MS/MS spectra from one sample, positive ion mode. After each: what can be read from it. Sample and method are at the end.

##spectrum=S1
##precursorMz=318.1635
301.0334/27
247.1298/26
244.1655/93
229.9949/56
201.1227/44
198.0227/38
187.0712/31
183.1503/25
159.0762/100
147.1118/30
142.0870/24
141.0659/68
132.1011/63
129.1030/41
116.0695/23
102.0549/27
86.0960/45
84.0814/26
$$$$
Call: Low-mass fragments fit 147.1118 C6H15N2O2+, 102.0549 C4H8NO2+, 86.0960 C5H12N+, 84.0814 C5H10N+. Possible markers: 86.0960 (leucine or isoleucine immonium), 84.0814 (lysine or pipecolate immonium). Elutes at 1.9 min.

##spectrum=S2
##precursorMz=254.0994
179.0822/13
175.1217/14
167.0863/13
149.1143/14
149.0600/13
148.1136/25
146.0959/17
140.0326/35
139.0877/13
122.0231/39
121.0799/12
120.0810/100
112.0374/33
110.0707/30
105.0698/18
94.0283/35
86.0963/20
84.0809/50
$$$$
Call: Low-mass fragments fit 110.0707 C5H8N3+, 86.0963 C5H12N+, 84.0809 C5H10N+. Possible markers: 110.0707 (histidine immonium), 86.0963 (leucine or isoleucine immonium), 84.0809 (lysine or pipecolate immonium). Elutes at 1.9 min.

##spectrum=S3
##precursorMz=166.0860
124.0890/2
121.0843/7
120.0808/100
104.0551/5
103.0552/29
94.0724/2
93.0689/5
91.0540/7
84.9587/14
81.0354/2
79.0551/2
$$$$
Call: Likely Phenylalanine, NC(Cc1ccccc1)C(=O)O (C9H11NO2, [M+H]+). A better scan would help confirm this. (p = 0.80). Elutes at 1.9 min.
Assigned peaks: 91.0540 = C7H7+ benzyl/tropylium; 93.0689 = C7H9+ (*Cc1ccccc1); 120.0808 = C8H10N+ phenylalanine immonium
Structure candidates for C9H11NO2 [M+H]+, most likely first: Phenylalanine, NC(Cc1ccccc1)C(=O)O: 80%; other: 20%

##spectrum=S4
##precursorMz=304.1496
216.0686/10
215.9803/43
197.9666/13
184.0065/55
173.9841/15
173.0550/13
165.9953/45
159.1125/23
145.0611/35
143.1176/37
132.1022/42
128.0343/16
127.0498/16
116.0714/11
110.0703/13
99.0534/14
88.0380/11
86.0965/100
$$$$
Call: Best ion formula, uncertain: C12H22N3O6+. (p = 0.58). Elutes at 1.9 min.
Assigned peaks: 86.0965 = C5H12N+; 110.0703 = C5H8N3+; 116.0714 = C5H10NO2+; 127.0498 = C5H7N2O2+; 128.0343 = C5H6NO3+; 132.1022 = C6H14NO2+; 143.1176 = C7H15N2O+; 145.0611 = C5H9N2O3+; 159.1125 = C7H15N2O2+; 173.0550 = C6H9N2O4+
Structure candidates for C12H21N3O6 [M+H]+, most likely first: Asp-Gly-Leu, CC(C)CC(NC(=O)CNC(=O)C(N)CC(=O)O)C(=O)O: 19%; Gly-Asp-Leu, CC(C)CC(NC(=O)C(CC(=O)O)NC(=O)CN)C(=O)O: 7%; Gly-Asp-Ile, CCC(C)C(NC(=O)C(CC(=O)O)NC(=O)CN)C(=O)O: 6%; Asp-Gly-Ile, CCC(C)C(NC(=O)CNC(=O)C(N)CC(=O)O)C(=O)O: 5%; Leu-Gly-Asp, CC(C)CC(N)C(=O)NCC(=O)NC(CC(=O)O)C(=O)O: 4%; other: 59%

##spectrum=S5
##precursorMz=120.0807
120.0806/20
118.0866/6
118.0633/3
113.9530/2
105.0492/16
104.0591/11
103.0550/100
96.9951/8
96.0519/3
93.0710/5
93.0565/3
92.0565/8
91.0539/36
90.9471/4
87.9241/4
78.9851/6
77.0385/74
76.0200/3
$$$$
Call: Composition C8H10N+; not identified further. A better scan would help confirm this. (p = 0.98). Elutes at 1.9 min.
Assigned peaks: 77.0385 = C6H5+; 91.0539 = C7H7+; 103.0550 = C8H7+; 120.0806 = precursor

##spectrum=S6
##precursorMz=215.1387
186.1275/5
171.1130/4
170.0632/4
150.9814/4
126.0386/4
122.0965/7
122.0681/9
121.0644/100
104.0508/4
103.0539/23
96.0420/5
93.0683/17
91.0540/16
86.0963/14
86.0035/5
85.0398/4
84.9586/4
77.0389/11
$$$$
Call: Best ion formula, uncertain: C10H19N2O3+. (p = 0.56). Elutes at 2.0 min.
Assigned peaks: 77.0389 = C6H5+; 85.0398 = C3H5N2O+; 86.0963 = C5H12N+; 91.0540 = C7H7+; 103.0539 = C8H7+; 121.0644 = C8H9O+; 122.0965 = C8H12N+; 171.1130 = C8H15N2O2+

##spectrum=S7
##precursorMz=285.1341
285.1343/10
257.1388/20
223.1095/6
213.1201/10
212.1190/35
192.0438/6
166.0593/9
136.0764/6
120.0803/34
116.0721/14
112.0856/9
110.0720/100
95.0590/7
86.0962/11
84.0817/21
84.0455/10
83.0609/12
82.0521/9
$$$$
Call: Tentatively CYCLO(-HIS-PHE), O=C1NC(Cc2cnc[nH]2)C(=O)NC1Cc1ccccc1 or a related isomer (C15H16N4O2, [M+H]+). Likely class: Carboxylic acids and derivatives. (p = 0.58). Elutes at 2.0 min.
Assigned peaks: 83.0609 = C4H7N2+; 86.0962 = C5H12N+; 110.0720 = C5H8N3+; 120.0803 = C8H10N+; 136.0764 = C8H10NO+; 257.1388 = C14H17N4O+; 285.1343 = precursor
Structure candidates for C15H16N4O2 [M+H]+, most likely first: CYCLO(-HIS-PHE), O=C1NC(Cc2cnc[nH]2)C(=O)NC1Cc1ccccc1: 58%; other: 42%

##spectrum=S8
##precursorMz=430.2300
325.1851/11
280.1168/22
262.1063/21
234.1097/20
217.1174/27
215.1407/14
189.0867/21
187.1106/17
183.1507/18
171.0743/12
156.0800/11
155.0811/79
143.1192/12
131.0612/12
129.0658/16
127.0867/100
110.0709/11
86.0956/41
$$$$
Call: Low-mass fragments fit 156.0800 C11H10N+, 129.0658 C5H9N2O2+, 127.0867 C6H11N2O+, 110.0709 C5H8N3+, 86.0956 C5H12N+. Possible markers: 86.0956 (leucine or isoleucine immonium). Elutes at 2.0 min.

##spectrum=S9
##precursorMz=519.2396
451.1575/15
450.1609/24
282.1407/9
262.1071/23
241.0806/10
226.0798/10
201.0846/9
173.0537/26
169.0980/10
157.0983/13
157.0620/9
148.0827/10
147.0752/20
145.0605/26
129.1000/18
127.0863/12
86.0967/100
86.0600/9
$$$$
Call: Low-mass fragments fit 145.0605 C5H9N2O3+, 86.0967 C5H12N+, 86.0600 C4H8NO+. Possible markers: 86.0967 (leucine or isoleucine immonium). Elutes at 2.0 min.

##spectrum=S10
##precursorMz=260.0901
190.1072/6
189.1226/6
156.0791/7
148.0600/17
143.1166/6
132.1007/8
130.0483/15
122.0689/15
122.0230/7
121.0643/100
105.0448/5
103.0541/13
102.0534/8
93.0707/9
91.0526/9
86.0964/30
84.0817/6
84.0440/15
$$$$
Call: C14H14NO4+; most likely C14H13NO4 as [M+H]+. No structure assigned. A better scan would help confirm this. (p = 0.83). Elutes at 2.0 min.
Assigned peaks: 84.0440 = C4H6NO+; 93.0707 = C7H9+; 103.0541 = C8H7+; 121.0643 = C8H9O+; 122.0230 = C6H4NO2+

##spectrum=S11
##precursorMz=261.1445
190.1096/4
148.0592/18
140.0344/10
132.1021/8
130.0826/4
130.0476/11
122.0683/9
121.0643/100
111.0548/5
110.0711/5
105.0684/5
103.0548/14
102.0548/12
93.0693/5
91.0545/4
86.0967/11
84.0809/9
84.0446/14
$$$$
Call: Tentatively gamma-Glutamylleucine, CC(C)CC(NC(=O)CCC(N)C(=O)O)C(=O)O or a related isomer (C11H20N2O5, [M+H]+). Likely class: Carboxylic acids and derivatives. A better scan would help confirm this. (p = 0.54). Elutes at 2.0 min.
Assigned peaks: 84.0446 = C4H6NO+; 84.0809 = C5H10N+; 86.0967 = C5H12N+; 91.0545 = C7H7+; 93.0693 = C7H9+; 102.0548 = C4H8NO2+; 103.0548 = C8H7+; 111.0548 = C5H7N2O+; 121.0643 = C8H9O+; 132.1021 = C6H14NO2+; 140.0344 = C6H6NO3+
Structure candidates for C11H20N2O5 [M+H]+, most likely first: gamma-Glutamylleucine, CC(C)CC(NC(=O)CCC(N)C(=O)O)C(=O)O: 31%; gamma-Glu-Ile, CCC(C)C(NC(=O)CCC(N)C(=O)O)C(=O)O: 22%; Glu-Leu, CC(C)CC(NC(=O)C(N)CCC(=O)O)C(=O)O: 3%; other: 44%

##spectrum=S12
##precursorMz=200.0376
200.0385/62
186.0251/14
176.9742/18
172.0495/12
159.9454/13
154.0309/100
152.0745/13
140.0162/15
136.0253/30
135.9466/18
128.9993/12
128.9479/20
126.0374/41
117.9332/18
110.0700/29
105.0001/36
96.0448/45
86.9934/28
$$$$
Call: Best ion formula, uncertain: C8H10NO3S+. (p = 0.80). Elutes at 2.0 min.
Assigned peaks: 96.0448 = C5H6NO+; 105.0001 = C3H5O2S+; 126.0374 = C6H8NS+; 140.0162 = C6H6NOS+; 154.0309 = C7H8NOS+; 200.0385 = precursor
Structure candidates for C8H9NO3S [M+H]+, most likely first: O=C(O)C1CSC(c2ccco2)N1: 10%; 2-(furan-3-yl)-1,3-thiazolidine-4-carboxylic acid, O=C(O)C1CSC(c2ccoc2)N1: 7%; other: 83%

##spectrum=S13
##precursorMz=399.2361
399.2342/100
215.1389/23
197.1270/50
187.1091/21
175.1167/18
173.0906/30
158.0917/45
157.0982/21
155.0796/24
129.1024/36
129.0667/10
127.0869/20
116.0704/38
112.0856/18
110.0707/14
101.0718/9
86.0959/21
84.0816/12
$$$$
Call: [M+H]+ of C17H30N6O5; probably Pyroglutamylisoleucylarginine, CCC(C)C(NC(=O)C1CCC(=O)N1)C(=O)NC(CCCN=C(N)N)C(=O)O or a near isomer. A better scan would help confirm this. (p = 0.72). Elutes at 2.0 min.
Assigned peaks: 84.0816 = C5H10N+; 86.0959 = C5H12N+; 101.0718 = C4H9N2O+; 110.0707 = C5H8N3+; 116.0704 = C5H10NO2+; 127.0869 = C6H11N2O+; 129.0667 = C5H9N2O2+; 129.1024 = C6H13N2O+; 155.0796 = C5H9N5O+•; 158.0917 = C6H12N3O2+; 197.1270 = C8H15N5O+•; 215.1389 = C10H19N2O3+; 399.2342 = precursor
Structure candidates for C17H30N6O5 [M+H]+, most likely first: CC(C)CC(NC(=O)C1CCC(=O)N1)C(=O)NC(CCCN=C(N)N)C(=O)O: 7%; Pyroglutamylisoleucylarginine, CCC(C)C(NC(=O)C1CCC(=O)N1)C(=O)NC(CCCN=C(N)N)C(=O)O: 7%; other: 86%

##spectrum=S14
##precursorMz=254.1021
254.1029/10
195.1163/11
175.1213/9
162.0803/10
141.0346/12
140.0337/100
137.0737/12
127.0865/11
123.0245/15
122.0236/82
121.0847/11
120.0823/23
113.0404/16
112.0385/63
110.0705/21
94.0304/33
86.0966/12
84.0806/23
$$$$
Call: C12H16NO5+; most likely C12H15NO5 as [M+H]+. No structure assigned. (p = 0.77). Elutes at 2.1 min.
Assigned peaks: 84.0806 = C5H10N+; 86.0966 = C5H12N+; 112.0385 = C5H6NO2+; 122.0236 = C6H4NO2+; 140.0337 = C6H6NO3+; 254.1029 = precursor

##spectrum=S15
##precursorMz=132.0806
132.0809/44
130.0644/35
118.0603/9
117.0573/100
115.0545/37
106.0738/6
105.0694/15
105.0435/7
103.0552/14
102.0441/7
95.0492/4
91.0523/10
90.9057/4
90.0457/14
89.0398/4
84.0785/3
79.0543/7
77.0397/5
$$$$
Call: Composition C9H10N+; not identified further. A better scan would help confirm this. (p = 0.98). Elutes at 2.1 min.
Assigned peaks: 79.0543 = C6H7+; 90.0457 = C7H6+•; 105.0694 = C8H9+; 115.0545 = C9H7+; 117.0573 = C8H7N+•; 132.0809 = precursor

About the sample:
Acquired on: maXis
Time: 72 h anaerobic incubation
Method: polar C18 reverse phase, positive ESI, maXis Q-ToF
Run type: medium control
Extract: methanol
Project: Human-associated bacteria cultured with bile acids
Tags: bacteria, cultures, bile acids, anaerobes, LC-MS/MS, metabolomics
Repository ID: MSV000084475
